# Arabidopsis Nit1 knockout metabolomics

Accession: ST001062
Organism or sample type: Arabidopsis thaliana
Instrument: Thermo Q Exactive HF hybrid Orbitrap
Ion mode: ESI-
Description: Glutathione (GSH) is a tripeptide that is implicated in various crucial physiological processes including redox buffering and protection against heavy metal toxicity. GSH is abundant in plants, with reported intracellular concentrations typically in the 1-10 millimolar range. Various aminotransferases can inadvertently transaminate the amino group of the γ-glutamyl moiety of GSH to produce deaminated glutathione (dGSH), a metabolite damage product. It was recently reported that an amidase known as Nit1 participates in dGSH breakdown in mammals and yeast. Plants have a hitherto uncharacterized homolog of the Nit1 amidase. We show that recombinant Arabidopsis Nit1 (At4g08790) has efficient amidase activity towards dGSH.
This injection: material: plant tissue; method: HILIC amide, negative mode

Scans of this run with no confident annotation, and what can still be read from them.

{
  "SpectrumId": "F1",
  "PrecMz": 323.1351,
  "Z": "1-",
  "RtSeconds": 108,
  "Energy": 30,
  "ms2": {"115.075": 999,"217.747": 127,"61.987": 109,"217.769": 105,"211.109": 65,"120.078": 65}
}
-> Best ion formula, uncertain: C13H23O9-.
Peak formulas, by exact mass: 115.075 = C6H11O2-

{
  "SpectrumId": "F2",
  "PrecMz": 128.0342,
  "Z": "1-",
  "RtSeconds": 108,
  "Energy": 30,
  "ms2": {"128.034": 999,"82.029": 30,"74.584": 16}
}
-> Ion formula C5H6NO3-; adduct and structure open. A better scan would help confirm this.
Peak formulas, by exact mass: 82.029 = C4H4NO- (loss of CH2O2) | 128.034 = precursor

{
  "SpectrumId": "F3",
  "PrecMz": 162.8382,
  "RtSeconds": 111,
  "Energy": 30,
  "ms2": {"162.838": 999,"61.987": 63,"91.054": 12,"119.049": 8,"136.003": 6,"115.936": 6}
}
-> Likely inorganic or metal-containing ion. A better scan would help confirm this.

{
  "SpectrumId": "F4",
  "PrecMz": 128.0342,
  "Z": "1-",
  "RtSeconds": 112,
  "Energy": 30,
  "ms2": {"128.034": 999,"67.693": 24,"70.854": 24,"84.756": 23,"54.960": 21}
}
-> Ion formula C5H6NO3-; adduct and structure open. A better scan would help confirm this.

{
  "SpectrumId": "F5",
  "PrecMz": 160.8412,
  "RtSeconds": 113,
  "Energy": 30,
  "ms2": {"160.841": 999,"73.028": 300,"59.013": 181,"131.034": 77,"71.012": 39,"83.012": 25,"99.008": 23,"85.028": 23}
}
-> Formula: undetermined. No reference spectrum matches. The spectrum may be mixed.

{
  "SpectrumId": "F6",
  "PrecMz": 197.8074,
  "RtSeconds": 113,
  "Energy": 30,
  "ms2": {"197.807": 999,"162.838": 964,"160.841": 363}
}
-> Likely inorganic or metal-containing ion.

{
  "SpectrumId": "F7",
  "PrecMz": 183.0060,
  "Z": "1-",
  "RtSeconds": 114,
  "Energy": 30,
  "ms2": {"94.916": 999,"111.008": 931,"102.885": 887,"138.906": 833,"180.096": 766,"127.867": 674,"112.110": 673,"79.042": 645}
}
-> Best ion formula, uncertain: C5H8ClO5-. This ion alone may not settle the call. Some main peaks are unassigned, so the spectrum may be mixed.

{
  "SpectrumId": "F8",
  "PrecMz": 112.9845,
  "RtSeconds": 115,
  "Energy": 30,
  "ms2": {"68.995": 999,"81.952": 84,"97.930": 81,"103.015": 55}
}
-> [M-H]- of C2HF3O2, probably Trifluoroacetic acid, O=C(O)C(F)(F)F.
Candidates for C2HF3O2 [M-H]-, with the chance of each: Trifluoroacetic acid, O=C(O)C(F)(F)F, p=0.82 | not listed, p=0.18
Peak formulas, by exact mass: 68.995 = CF3- (loss of CO2)

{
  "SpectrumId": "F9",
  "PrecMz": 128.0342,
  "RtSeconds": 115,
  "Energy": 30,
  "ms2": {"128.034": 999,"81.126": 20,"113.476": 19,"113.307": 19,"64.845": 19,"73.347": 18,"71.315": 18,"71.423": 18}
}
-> Ion formula C5H6NO3-; adduct and structure open. A better scan would help confirm this.

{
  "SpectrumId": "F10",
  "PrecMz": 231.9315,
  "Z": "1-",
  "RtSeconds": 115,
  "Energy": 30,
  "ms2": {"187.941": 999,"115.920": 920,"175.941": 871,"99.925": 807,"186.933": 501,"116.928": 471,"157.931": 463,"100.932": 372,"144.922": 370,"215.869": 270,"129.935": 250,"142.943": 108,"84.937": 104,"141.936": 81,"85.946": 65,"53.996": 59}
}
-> Likely inorganic or metal-containing ion.

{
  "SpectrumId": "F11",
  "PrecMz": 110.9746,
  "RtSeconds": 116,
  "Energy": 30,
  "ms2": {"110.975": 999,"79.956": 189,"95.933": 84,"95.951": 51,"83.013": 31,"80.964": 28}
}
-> Likely inorganic or metal-containing ion.

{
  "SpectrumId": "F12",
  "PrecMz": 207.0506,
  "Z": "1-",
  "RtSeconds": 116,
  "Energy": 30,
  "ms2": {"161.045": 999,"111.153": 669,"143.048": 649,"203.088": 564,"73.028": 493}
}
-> Ion formula C7H11O7-; adduct and structure open.

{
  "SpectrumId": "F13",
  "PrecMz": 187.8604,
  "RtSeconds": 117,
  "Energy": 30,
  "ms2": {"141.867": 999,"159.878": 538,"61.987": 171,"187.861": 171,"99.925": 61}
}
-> Likely inorganic or metal-containing ion.

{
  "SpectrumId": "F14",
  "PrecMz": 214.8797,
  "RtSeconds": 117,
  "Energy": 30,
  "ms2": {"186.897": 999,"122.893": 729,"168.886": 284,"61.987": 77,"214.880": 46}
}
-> Likely inorganic or metal-containing ion.

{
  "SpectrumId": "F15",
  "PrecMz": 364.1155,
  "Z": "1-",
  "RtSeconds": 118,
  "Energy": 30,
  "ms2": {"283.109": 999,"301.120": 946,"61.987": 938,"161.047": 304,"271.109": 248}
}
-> Tentative formulas, best first: C14H23NO8P- 0.43. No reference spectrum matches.

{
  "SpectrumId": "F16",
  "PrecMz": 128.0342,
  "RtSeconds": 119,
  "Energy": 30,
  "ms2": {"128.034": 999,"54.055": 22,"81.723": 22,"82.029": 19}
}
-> Ion formula C5H6NO3-; adduct and structure open.
